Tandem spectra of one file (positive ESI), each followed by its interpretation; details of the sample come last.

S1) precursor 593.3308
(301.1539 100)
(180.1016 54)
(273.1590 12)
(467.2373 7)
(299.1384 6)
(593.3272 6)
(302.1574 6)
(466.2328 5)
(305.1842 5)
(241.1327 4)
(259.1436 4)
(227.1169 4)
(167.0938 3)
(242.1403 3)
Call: Ion C33H45N4O6+, likely [M+H]+ of C33H44N4O6; structure open. Likely class: Tetrapyrroles and derivatives. RT 7.1 min.
Possible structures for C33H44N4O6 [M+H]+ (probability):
30% Urobilinogen, CCC1=C(C)C(Cc2[nH]c(Cc3[nH]c(CC4NC(=O)C(C)=C4CC)c(C)c3CCC(=O)O)c(CCC(=O)O)c2C)NC1=O
70% not listed
Peak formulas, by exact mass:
593.3272: C33H45N4O6+ (precursor)
466.2328: C26H32N3O5+ (C7H13NO lost)
305.1842: C17H25N2O3+
301.1539: C17H21N2O3+
299.1384: C17H19N2O3+
273.1590: C16H21N2O2+
259.1436: C15H19N2O2+
241.1327: C15H17N2O+
180.1016: C10H14NO2+

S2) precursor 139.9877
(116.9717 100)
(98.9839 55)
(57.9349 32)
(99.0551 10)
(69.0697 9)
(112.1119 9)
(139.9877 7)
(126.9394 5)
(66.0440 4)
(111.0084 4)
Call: Likely inorganic or metal-containing ion. RT 7.1 min.

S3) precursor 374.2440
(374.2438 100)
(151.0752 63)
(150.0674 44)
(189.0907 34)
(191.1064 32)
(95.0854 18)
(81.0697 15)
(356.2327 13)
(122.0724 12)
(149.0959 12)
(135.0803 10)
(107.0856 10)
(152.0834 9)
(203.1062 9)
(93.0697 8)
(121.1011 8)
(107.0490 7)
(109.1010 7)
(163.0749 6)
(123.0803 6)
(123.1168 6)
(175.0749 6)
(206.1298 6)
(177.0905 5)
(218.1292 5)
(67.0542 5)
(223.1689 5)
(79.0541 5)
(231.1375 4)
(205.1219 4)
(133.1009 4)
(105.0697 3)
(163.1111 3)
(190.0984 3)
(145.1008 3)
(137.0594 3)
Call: Losses from the precursor: H2O to 356.2327. Candidate ion formulas, none certain: C21H32N3O3+ (score 0.53, explains 100%). Top candidate: [M+H]+ of C21H31N3O3. Assuming C21H32N3O3+: assigned ions: 356.2327 C21H30N3O2+, 231.1375 C15H19O2+, 223.1689 C14H23O2+, 218.1292 C12H16N3O+, 205.1219 C13H17O2+, 203.1062 C13H15O2+, 191.1064 C12H15O2+, 189.0907 C12H13O2+, 177.0905 C11H13O2+, 175.0749 C11H11O2+, 163.1111 C11H15O+, 163.0749 C10H11O2+, 151.0752 C9H11O2+, 149.0959 C10H13O+, 145.1008 C11H13+, 137.0594 C8H9O2+, 135.0803 C9H11O+, 133.1009 C10H13+, 123.1168 C9H15+, 123.0803 C8H11O+, 121.1011 C9H13+, 109.1010 C8H13+, 107.0856 C8H11+, 107.0490 C7H7O+, 105.0697 C8H9+, 95.0854 C7H11+, 93.0697 C7H9+, 81.0697 C6H9+, 79.0541 C6H7+, 67.0542 C5H7+. RT 7.1 min.

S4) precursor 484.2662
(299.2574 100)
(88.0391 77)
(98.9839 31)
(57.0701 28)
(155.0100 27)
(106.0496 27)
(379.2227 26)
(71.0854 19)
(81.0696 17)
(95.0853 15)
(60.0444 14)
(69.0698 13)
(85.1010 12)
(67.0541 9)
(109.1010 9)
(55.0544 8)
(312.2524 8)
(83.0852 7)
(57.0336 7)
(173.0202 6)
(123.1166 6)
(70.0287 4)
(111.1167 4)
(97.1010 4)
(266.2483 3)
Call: A weak lead: LPS 15:0, C21H42NO9P, [M+H]+. RT 7.2 min.
Peak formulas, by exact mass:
379.2227: C18H36O6P+ (C3H7NO3 lost)
312.2524: C18H34NO3+ (C3H9O6P lost)
299.2574: C18H35O3+ (C3H8NO6P lost)
173.0202: C3H10O6P+
155.0100: C3H8O5P+
123.1166: C9H15+
109.1010: C8H13+
106.0496: C3H8NO3+
98.9839: H4O4P+
95.0853: C7H11+
88.0391: C3H6NO2+
85.1010: C6H13+
83.0852: C6H11+
81.0696: C6H9+
71.0854: C5H11+
70.0287: C3H4NO+
69.0698: C5H9+
67.0541: C5H7+
60.0444: C2H6NO+
57.0701: C4H9+
57.0336: C3H5O+
55.0544: C4H7+

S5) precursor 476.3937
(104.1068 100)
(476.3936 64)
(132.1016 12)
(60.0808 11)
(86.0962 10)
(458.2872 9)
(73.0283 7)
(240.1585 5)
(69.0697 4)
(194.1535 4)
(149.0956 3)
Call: Candidate ion formulas, none certain: C26H54NO6+ (score 0.78, explains 88%). Assuming C26H54NO6+: assigned ions: 240.1585 C13H22NO3+, 73.0283 C3H5O2+, 69.0697 C5H9+. RT 7.2 min.

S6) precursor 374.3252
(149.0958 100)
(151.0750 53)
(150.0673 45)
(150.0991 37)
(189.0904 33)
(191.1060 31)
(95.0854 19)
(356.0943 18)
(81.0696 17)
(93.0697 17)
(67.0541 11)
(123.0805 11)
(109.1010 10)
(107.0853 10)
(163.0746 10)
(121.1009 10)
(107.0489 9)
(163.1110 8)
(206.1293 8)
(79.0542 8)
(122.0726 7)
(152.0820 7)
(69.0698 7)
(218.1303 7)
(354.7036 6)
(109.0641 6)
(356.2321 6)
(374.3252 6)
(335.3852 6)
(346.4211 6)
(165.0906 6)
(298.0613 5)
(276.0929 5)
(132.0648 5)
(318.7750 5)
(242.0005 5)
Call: Best ion formula, uncertain: C21H44NO4+. Likely class: Carboxylic acids and derivatives. A better scan would help confirm this. RT 7.2 min.
Peak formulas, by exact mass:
374.3252: C21H44NO4+ (precursor)
165.0906: C10H13O2+
163.1110: C11H15O+
151.0750: C9H11O2+
149.0958: C10H13O+
132.0648: C5H10NO3+
123.0805: C8H11O+
121.1009: C9H13+
109.1010: C8H13+
109.0641: C7H9O+
107.0853: C8H11+
107.0489: C7H7O+
95.0854: C7H11+
93.0697: C7H9+
81.0696: C6H9+
79.0542: C6H7+
69.0698: C5H9+
67.0541: C5H7+

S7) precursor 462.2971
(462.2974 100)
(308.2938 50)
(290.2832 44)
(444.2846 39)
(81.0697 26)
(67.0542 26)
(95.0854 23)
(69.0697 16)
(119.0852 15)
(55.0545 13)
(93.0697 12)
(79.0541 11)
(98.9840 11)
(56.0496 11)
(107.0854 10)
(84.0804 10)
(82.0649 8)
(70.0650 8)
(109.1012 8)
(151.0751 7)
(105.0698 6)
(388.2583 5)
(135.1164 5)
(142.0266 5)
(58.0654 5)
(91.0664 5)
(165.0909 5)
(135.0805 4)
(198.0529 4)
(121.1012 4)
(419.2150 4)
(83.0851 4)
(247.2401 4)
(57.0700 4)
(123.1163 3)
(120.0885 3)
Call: Likely the lipid LPE O-18:3 (C23H44NO6P, [M+H]+). RT 7.2 min.
Peak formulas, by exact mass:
462.2974: C23H45NO6P+ (precursor)
444.2846: C23H43NO5P+ (H2O lost)
308.2938: C20H38NO+ (C3H7O5P lost)
290.2832: C20H36N+ (C3H9O6P lost)
198.0529: C5H13NO5P+
165.0909: C10H13O2+
151.0751: C9H11O2+
142.0266: C2H9NO4P+
135.1164: C10H15+
135.0805: C9H11O+
123.1163: C9H15+
121.1012: C9H13+
119.0852: C9H11+
109.1012: C8H13+
107.0854: C8H11+
105.0698: C8H9+
98.9840: H4O4P+
95.0854: C7H11+
93.0697: C7H9+
84.0804: C5H10N+
83.0851: C6H11+
82.0649: C5H8N+
81.0697: C6H9+
79.0541: C6H7+
70.0650: C4H8N+
69.0697: C5H9+
67.0542: C5H7+
58.0654: C3H8N+
57.0700: C4H9+
56.0496: C3H6N+
55.0545: C4H7+

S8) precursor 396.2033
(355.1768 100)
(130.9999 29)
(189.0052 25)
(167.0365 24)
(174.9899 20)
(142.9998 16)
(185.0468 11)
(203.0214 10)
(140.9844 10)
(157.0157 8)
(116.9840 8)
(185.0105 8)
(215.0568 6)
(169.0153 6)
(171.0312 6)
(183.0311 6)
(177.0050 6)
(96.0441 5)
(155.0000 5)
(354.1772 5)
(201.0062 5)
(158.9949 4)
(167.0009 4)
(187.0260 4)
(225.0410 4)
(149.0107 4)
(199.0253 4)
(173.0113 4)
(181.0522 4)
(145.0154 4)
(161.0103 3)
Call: Likely metal adduct ion. RT 7.3 min.

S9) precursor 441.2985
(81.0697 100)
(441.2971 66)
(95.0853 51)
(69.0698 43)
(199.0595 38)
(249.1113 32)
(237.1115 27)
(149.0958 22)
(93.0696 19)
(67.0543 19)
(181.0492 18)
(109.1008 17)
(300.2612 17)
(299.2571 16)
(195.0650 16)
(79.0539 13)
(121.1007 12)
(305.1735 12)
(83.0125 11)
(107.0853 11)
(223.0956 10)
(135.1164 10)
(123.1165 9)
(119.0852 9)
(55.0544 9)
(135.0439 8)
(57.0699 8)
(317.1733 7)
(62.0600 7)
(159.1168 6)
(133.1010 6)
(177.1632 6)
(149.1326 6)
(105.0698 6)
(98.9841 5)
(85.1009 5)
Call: Ion C28H41O4+, likely [M+H]+ of C28H40O4; structure open. RT 7.3 min.
Possible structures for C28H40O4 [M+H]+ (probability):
5% CC(C)=CCCC(C)=CCC1(CC=C(C)C)C(=O)C(CC=C(C)C)=C(O)C(C(=O)O)=C1C
4% CC(=O)C1=C(O)C2(CC=C(C)C)CC(CC=C(C)C)C(C)(C)C(CC=C(C)C)(C1=O)C2=O
4% CC(C)=CCC(=O)C1=C(O)C2(C)CC(CC=C(C)C)C(C)(C)C(CC=C(C)C)(C1=O)C2=O
3% CC(=O)c1c(O)cc(OCC=C(C)CCC=C(C)C)c(CC=C(C)CCC=C(C)C)c1O
84% not listed
Peak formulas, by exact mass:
441.2971: C28H41O4+ (precursor)
317.1733: C19H25O4+ (C9H16 lost)
305.1735: C18H25O4+ (C10H16 lost)
299.2571: C18H35O3+ (C10H6O lost)
249.1113: C14H17O4+ (C14H24 lost)
237.1115: C13H17O4+
223.0956: C12H15O4+
195.0650: C10H11O4+
181.0492: C9H9O4+
177.1632: C13H21+
159.1168: C12H15+
149.1326: C11H17+
149.0958: C10H13O+
135.1164: C10H15+
135.0439: C8H7O2+
133.1010: C10H13+
123.1165: C9H15+
121.1007: C9H13+
119.0852: C9H11+
109.1008: C8H13+
107.0853: C8H11+
105.0698: C8H9+
95.0853: C7H11+
93.0696: C7H9+
85.1009: C6H13+
83.0125: C4H3O2+
81.0697: C6H9+
79.0539: C6H7+
69.0698: C5H9+
67.0543: C5H7+
57.0699: C4H9+
55.0544: C4H7+

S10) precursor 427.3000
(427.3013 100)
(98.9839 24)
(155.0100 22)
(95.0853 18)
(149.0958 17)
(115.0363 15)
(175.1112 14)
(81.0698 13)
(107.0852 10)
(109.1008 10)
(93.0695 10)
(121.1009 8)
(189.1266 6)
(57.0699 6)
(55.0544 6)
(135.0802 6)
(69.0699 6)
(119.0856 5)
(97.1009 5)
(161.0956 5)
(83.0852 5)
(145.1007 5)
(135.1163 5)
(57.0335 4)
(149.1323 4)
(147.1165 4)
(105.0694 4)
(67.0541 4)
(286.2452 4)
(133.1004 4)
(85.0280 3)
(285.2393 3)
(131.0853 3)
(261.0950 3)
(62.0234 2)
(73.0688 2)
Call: Fragments with one fitting formula: 149.1323 C11H17+, 149.0958 C10H13O+, 147.1165 C11H15+, 145.1007 C11H13+, 135.1163 C10H15+, 135.0802 C9H11O+, 133.1004 C10H13+, 131.0853 C10H11+, 121.1009 C9H13+, 119.0856 C9H11+, 109.1008 C8H13+, 107.0852 C8H11+, 105.0694 C8H9+, 97.1009 C7H13+, 95.0853 C7H11+, 93.0695 C7H9+, 85.0280 C4H5O2+, 83.0852 C6H11+, 81.0698 C6H9+, 69.0699 C5H9+, 67.0541 C5H7+, 57.0699 C4H9+, 57.0335 C3H5O+, 55.0544 C4H7+. RT 7.4 min.

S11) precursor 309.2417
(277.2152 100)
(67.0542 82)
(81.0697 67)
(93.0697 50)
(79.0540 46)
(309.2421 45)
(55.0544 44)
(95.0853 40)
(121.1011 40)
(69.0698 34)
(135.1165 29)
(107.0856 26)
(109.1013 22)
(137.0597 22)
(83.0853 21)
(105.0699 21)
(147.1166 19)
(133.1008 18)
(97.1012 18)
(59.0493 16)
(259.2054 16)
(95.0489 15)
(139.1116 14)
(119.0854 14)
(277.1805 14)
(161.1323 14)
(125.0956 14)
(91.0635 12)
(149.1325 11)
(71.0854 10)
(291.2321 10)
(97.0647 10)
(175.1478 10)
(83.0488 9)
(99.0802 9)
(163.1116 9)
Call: A weak lead: FA 18:3;O methyl ester, C19H32O3, [M+H]+. RT 7.4 min.
Peak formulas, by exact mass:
309.2421: C19H33O3+ (precursor)
291.2321: C19H31O2+ (H2O lost)
277.2152: C18H29O2+ (CH4O lost)
259.2054: C18H27O+ (CH6O2 lost)
175.1478: C13H19+ (C6H14O3 lost)
163.1116: C11H15O+ (C8H18O2 lost)
161.1323: C12H17+ (C7H16O3 lost)
149.1325: C11H17+ (C8H16O3 lost)
147.1166: C11H15+ (C8H18O3 lost)
139.1116: C9H15O+ (C10H18O2 lost)
137.0597: C8H9O2+ (C11H24O lost)
135.1165: C10H15+ (C9H18O3 lost)
133.1008: C10H13+ (C9H20O3 lost)
125.0956: C8H13O+ (C11H20O2 lost)
121.1011: C9H13+ (C10H20O3 lost)
119.0854: C9H11+ (C10H22O3 lost)
109.1013: C8H13+
107.0856: C8H11+
105.0699: C8H9+
99.0802: C6H11O+
97.1012: C7H13+
97.0647: C6H9O+
95.0853: C7H11+
95.0489: C6H7O+
93.0697: C7H9+
83.0853: C6H11+
83.0488: C5H7O+
81.0697: C6H9+
79.0540: C6H7+
71.0854: C5H11+
69.0698: C5H9+
67.0542: C5H7+
59.0493: C3H7O+
55.0544: C4H7+

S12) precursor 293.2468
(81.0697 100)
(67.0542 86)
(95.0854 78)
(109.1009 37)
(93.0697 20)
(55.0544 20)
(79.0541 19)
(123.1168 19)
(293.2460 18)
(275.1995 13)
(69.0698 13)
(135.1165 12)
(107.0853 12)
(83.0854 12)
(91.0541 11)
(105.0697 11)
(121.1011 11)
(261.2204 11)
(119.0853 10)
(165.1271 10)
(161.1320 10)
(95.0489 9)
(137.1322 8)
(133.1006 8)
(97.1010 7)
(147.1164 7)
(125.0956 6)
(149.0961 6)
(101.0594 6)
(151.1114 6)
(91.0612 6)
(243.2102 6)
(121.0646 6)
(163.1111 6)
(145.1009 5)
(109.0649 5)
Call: A weak lead: FA 18:3 methyl ester, C19H32O2, [M+H]+. RT 7.4 min.
Peak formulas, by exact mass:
293.2460: C19H33O2+ (precursor)
261.2204: C18H29O+ (CH4O lost)
243.2102: C18H27+ (CH6O2 lost)
165.1271: C11H17O+ (C8H16O lost)
163.1111: C11H15O+ (C8H18O lost)
161.1320: C12H17+ (C7H16O2 lost)
151.1114: C10H15O+ (C9H18O lost)
149.0961: C10H13O+ (C9H20O lost)
147.1164: C11H15+ (C8H18O2 lost)
145.1009: C11H13+ (C8H20O2 lost)
137.1322: C10H17+ (C9H16O2 lost)
135.1165: C10H15+ (C9H18O2 lost)
133.1006: C10H13+ (C9H20O2 lost)
125.0956: C8H13O+ (C11H20O lost)
123.1168: C9H15+ (C10H18O2 lost)
121.1011: C9H13+ (C10H20O2 lost)
121.0646: C8H9O+ (C11H24O lost)
119.0853: C9H11+ (C10H22O2 lost)
109.1009: C8H13+ (C11H20O2 lost)
109.0649: C7H9O+ (C12H24O lost)
107.0853: C8H11+ (C11H22O2 lost)
105.0697: C8H9+ (C11H24O2 lost)
101.0594: C5H9O2+ (C14H24 lost)
97.1010: C7H13+ (C12H20O2 lost)
95.0854: C7H11+ (C12H22O2 lost)
95.0489: C6H7O+ (C13H26O lost)
93.0697: C7H9+
91.0541: C7H7+
83.0854: C6H11+
81.0697: C6H9+
79.0541: C6H7+
69.0698: C5H9+
67.0542: C5H7+
55.0544: C4H7+

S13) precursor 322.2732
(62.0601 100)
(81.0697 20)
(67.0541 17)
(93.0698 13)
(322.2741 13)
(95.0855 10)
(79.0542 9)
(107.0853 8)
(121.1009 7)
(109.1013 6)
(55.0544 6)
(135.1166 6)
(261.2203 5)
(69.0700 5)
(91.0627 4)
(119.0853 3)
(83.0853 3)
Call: A weak lead: NAE 18:3, C20H35NO2, [M+H]+. RT 7.4 min.
Peak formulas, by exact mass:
322.2741: C20H36NO2+ (precursor)
261.2203: C18H29O+ (C2H7NO lost)
135.1166: C10H15+ (C10H21NO2 lost)
121.1009: C9H13+
109.1013: C8H13+
107.0853: C8H11+
95.0855: C7H11+
93.0698: C7H9+
81.0697: C6H9+
79.0542: C6H7+
69.0700: C5H9+
67.0541: C5H7+
62.0601: C2H8NO+
55.0544: C4H7+

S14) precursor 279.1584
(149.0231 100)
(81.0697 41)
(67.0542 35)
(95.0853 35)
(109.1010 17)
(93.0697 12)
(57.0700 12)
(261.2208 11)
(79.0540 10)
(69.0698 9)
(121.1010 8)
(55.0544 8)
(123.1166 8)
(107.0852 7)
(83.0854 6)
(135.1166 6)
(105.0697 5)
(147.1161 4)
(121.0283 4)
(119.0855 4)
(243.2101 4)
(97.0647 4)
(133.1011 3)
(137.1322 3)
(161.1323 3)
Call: [M+H]+ of C16H22O4; a weak lead is Dibutyl phthalate, CCCCOC(=O)c1ccccc1C(=O)OCCCC or something close to it. Likely class: Benzene and substituted derivatives. RT 7.4 min.
Possible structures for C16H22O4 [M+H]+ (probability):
66% Dibutyl phthalate, CCCCOC(=O)c1ccccc1C(=O)OCCCC
6% Diisobutyl phthalate, CC(C)COC(=O)c1ccccc1C(=O)OCC(C)C
28% not listed
Peak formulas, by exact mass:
149.0231: C8H5O3+ (C8H18O lost)
147.1161: C11H15+ (C5H8O4 lost)
135.1166: C10H15+ (C6H8O4 lost)
123.1166: C9H15+ (C7H8O4 lost)
121.1010: C9H13+ (C7H10O4 lost)
121.0283: C7H5O2+ (C9H18O2 lost)
119.0855: C9H11+ (C7H12O4 lost)
109.1010: C8H13+ (C8H10O4 lost)
107.0852: C8H11+ (C8H12O4 lost)
105.0697: C8H9+ (C8H14O4 lost)
95.0853: C7H11+ (C9H12O4 lost)
93.0697: C7H9+ (C9H14O4 lost)
83.0854: C6H11+ (C10H12O4 lost)
81.0697: C6H9+ (C10H14O4 lost)
79.0540: C6H7+
69.0698: C5H9+
67.0542: C5H7+
57.0700: C4H9+
55.0544: C4H7+

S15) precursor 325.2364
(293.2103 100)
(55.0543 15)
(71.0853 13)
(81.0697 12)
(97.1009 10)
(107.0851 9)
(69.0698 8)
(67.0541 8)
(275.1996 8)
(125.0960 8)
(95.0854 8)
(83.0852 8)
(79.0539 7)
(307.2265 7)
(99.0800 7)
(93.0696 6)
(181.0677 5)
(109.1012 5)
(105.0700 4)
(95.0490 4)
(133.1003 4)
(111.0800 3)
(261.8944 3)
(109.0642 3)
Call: A weak lead: FA 18:3;O2 methyl ester, C19H32O4, [M+H]+. RT 7.4 min.
Peak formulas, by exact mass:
307.2265: C19H31O3+ (H2O lost)
293.2103: C18H29O3+ (CH4O lost)
275.1996: C18H27O2+ (CH6O2 lost)
125.0960: C8H13O+
109.1012: C8H13+
107.0851: C8H11+
105.0700: C8H9+
99.0800: C6H11O+
97.1009: C7H13+
95.0854: C7H11+
93.0696: C7H9+
83.0852: C6H11+
81.0697: C6H9+
79.0539: C6H7+
71.0853: C5H11+
69.0698: C5H9+
67.0541: C5H7+
55.0543: C4H7+

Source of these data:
Source: Mus musculus
Acquired on: Q Exactive
Material: feces
Extract: 70% methanol
Data set: BAAT knockout mouse metabolome
Tags: Mouse, bile acid, BAAT
